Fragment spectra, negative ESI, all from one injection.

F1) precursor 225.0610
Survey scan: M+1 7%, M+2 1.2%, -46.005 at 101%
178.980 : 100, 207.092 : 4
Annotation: Best ion formula, uncertain: C7H13O8-. Some main peaks are unassigned, so the spectrum may be mixed. Eluted at 2306 s. CE 35.

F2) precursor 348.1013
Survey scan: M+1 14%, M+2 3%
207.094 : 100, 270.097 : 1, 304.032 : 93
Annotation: [M-H]- of C16H19N3O4S; a weak lead is Ampicillin, CC1(C)SC2C(NC(=O)C(N)c3ccccc3)C(=O)N2C1C(=O)O or something close to it. A better scan would help confirm this. Confidence 0.68. Eluted at 2306 s. CE 35.
Assigned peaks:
207.094 = C14H11N2-
Structure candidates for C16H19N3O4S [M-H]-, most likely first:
Ampicillin, CC1(C)SC2C(NC(=O)C(N)c3ccccc3)C(=O)N2C1C(=O)O 68%
Penicillin T, CC1(C)SC2C(NC(=O)Cc3ccc(N)cc3)C(=O)N2C1C(=O)O 3%
not listed 29%

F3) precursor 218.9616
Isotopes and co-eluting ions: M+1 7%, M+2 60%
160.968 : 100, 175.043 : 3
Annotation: Best ion formula, uncertain: C8H5Cl2O3-. Some main peaks are unassigned, so the spectrum may be mixed. Eluted at 2305 s. CE 35.

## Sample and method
Listed for the study as a whole: Jatropha curcas, blank sample
Acquired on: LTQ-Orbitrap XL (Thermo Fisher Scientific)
Sample: isolate: KDRI2022_SE15_JC0002; organism: Jatropha curcas; tissue: fruit
Data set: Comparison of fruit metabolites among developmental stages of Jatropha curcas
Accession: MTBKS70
